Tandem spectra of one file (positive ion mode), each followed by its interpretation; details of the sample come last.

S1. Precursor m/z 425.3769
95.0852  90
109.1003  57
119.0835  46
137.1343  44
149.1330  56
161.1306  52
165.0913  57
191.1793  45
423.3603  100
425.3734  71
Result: Fragments with one fitting formula: 165.0913 C10H13O2+, 149.1330 C11H17+, 95.0852 C7H11+. Retention 10.8 min.

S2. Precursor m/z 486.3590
121.0646  14 C8H9O+
150.0928  77
176.0686  16
229.0865  36 C14H13O3+
259.0976  100 C15H15O4+
260.1012  15
319.2642  16 C21H35O2+
468.3488  20 C30H46NO3+
484.4754  19
486.3596  66 precursor
Result: Best ion formula, uncertain: C30H48NO4+. Estimated probability 0.84. Retention 10.8 min.

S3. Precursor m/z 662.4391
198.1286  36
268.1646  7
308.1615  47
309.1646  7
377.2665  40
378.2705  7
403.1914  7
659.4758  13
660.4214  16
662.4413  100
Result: No confident match or formula. Retention 10.8 min.

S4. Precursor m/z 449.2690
147.1183  8
257.0797  16
259.0966  21 C15H15O4+
271.0972  8 C16H15O4+
313.1444  100 C19H21O4+
314.1495  17
351.1644  8
393.2065  45 C25H29O4+
394.2124  10
449.2682  35 precursor
Result: Best ion formula, uncertain: C29H37O4+. A better scan would help confirm this. Estimated probability 0.80. Retention 10.8 min.

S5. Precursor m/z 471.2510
215.0369  3
229.0841  2 C12H14NaO3+
257.0814  5 C15H13O4+
259.0980  5
271.0963  3 C16H15O4+
313.1436  23 C19H21O4+
314.1488  5
335.1269  5
417.2087  3
471.2510  100 precursor
Result: Best ion formula, uncertain: C29H36NaO4+. Another ion of the same compound would help confirm this. Estimated probability 0.69. Retention 10.9 min.

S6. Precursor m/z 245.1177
128.0639  3
131.0491  7 C9H7O+
132.0516  5
161.0598  5 C10H9O2+
187.0411  3
189.0554  52 C11H9O3+
190.0578  20
211.0723  3
219.0782  5
245.1172  100 precursor
Result: Tentatively Osthole, COc1ccc2ccc(=O)oc2c1CC=C(C)C or a related isomer (C15H16O3, [M+H]+). Likely class: Coumarins and derivatives. Estimated probability 0.55. Retention 10.9 min.
Ranked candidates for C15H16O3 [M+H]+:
- Osthole, COc1ccc2ccc(=O)oc2c1CC=C(C)C, p=0.34
- 7-methoxy-8-(3-methylbut-3-enyl)chromen-2-one, C=C(C)CCc1c(OC)ccc2ccc(=O)oc12, p=0.06
- 7-methoxy-8-pent-2-enylchromen-2-one, CCC=CCc1c(OC)ccc2ccc(=O)oc12, p=0.05
- not listed, p=0.55

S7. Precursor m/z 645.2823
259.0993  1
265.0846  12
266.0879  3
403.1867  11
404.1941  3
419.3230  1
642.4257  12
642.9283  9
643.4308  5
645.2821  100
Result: Best ion formula, uncertain: C39H42NaO7+. Retention 10.9 min.

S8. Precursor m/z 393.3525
81.0698  19 C6H9+
83.0853  100 C6H11+
97.0996  8
139.1484  12 C10H19+
145.1017  10 C11H13+
157.1000  11
253.1960  10 C19H25+
295.2416  11 C22H31+
309.2615  9
393.3513  61 precursor
Result: Best ion formula, uncertain: C29H45+. Another ion of the same compound would help confirm this. Estimated probability 0.75. Retention 11.0 min.

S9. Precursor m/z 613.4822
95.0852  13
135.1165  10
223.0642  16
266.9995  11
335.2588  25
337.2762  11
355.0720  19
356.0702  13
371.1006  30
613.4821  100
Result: Best ion formula, uncertain: C39H65O5+. Retention 11.0 min.

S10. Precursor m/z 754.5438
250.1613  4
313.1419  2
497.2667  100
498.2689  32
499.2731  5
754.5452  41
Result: Best ion formula, uncertain: C40H77NNaO10+. A better scan would help confirm this. Much of the strong signal is not assigned to this ion. Retention 11.1 min.

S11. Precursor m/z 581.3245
265.0848  13 C15H14NaO3+
266.0876  2
327.1555  1
339.2306  1 C21H32NaO2+
579.3118  1
581.3251  100 precursor
Result: Best ion formula, uncertain: C36H46NaO5+. Estimated probability 0.68. Retention 11.2 min.

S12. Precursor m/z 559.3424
189.0552  13 C11H9O3+
279.1025  45 C18H15O3+
305.1180  15 C20H17O3+
317.1176  21 C21H17O3+
321.1135  17 C20H17O4+
333.1126  13 C21H17O4+
523.3238  16
541.3334  100 C36H45O4+
542.3360  35
543.3384  14
Result: Best ion formula, uncertain: C36H47O5+. Estimated probability 0.59. Retention 11.2 min.

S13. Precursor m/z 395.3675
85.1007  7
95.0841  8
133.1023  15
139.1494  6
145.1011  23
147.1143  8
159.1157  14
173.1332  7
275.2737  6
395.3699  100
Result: Best ion formula, uncertain: C29H47+. A better scan would help confirm this. Retention 11.2 min.

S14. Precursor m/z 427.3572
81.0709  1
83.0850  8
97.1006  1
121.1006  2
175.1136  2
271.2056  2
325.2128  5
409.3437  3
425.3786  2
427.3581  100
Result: Composition C29H47O2+; not identified further. Retention 11.3 min.

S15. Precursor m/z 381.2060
203.0331  7
229.0461  7
243.0685  7
243.1062  6
257.0824  19
271.0971  14 C16H15O4+
313.1438  100 C19H21O4+
314.1510  21 C19H22O4+•
338.3415  9
381.2037  44 precursor
Result: Ion C24H29O4+, likely [M+H]+ of C24H28O4; structure open. Estimated probability 0.80. Retention 11.3 min.
Ranked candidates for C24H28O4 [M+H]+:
- Ponfolin, C=CC(C)(C)Oc1c2c(c(C(C)(C)C=C)c3oc(=O)ccc13)OC(C)(C)C=C2, p=0.48
- Clausarin, C=CC(C)(C)c1cc2c(O)c3c(c(C(C)(C)C=C)c2oc1=O)OC(C)(C)C=C3, p=0.06
- not listed, p=0.46

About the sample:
Source: Citrus sinensis
MS platform: maXis 4G
Study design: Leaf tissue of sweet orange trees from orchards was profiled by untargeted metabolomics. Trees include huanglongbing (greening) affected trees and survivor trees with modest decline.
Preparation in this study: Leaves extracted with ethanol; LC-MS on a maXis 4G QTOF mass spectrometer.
Method: maXis 4G LC-MS
Material: leaf
Extract: ethanol
Dataset: UCR citrus survivor study orchard samples 2018
Keywords: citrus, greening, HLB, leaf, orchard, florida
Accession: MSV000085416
